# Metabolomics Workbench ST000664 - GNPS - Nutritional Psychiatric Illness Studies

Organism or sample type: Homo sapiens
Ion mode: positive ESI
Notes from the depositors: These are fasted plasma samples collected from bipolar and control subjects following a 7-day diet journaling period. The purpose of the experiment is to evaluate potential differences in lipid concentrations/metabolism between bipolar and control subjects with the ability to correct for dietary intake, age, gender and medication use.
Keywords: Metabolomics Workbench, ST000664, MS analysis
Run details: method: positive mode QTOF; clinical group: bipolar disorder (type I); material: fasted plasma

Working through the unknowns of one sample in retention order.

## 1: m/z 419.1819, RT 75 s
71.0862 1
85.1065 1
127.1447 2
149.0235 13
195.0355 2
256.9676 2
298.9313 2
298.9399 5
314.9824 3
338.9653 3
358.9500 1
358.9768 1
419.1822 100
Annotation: Best ion formula, uncertain: C24H28NaO5+. This ion alone may not settle the call.

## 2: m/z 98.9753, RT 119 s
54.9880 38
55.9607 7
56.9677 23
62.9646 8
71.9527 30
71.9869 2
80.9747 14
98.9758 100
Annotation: Likely inorganic or metal-containing ion. Estimated probability 0.80.

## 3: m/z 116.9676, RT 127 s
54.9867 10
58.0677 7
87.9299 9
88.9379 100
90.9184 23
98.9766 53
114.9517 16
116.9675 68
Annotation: Likely inorganic or metal-containing ion. Estimated probability 0.80.

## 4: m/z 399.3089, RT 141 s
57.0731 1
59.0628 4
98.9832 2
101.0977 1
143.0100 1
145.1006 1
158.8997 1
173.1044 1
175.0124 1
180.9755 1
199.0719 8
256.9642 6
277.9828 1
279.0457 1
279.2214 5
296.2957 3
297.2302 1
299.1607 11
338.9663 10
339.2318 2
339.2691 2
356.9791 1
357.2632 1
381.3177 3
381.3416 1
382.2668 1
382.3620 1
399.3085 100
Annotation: Best ion formula, uncertain: C21H44NaO5+. This ion alone may not settle the call.

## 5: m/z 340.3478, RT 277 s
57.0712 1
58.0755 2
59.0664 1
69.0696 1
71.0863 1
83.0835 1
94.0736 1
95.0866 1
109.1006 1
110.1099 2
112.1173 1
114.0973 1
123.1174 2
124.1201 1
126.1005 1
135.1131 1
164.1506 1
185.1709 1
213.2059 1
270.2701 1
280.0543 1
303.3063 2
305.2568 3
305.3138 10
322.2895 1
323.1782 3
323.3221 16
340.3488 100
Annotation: Neutral losses: NH3 to 323.3221. Fragments with one fitting formula: 135.1131 C5H15N2O2+, 123.1174 C9H15+, 109.1006 C8H13+, 71.0863 C5H11+, 69.0696 C5H9+.

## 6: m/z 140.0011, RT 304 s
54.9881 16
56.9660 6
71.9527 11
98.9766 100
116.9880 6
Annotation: Likely inorganic or metal-containing ion. Estimated probability 0.80.

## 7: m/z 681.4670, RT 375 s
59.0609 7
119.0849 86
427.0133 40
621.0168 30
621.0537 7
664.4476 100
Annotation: Fragments with one fitting formula: 119.0849 C9H11+, 59.0609 C2H7N2+.

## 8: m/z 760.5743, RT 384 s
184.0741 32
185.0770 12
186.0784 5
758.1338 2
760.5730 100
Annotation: Likely the lipid PC 34:2 (C42H80NO8P, [M+H]+). The selected precursor is its M+2 isotope peak. Estimated probability 0.88.
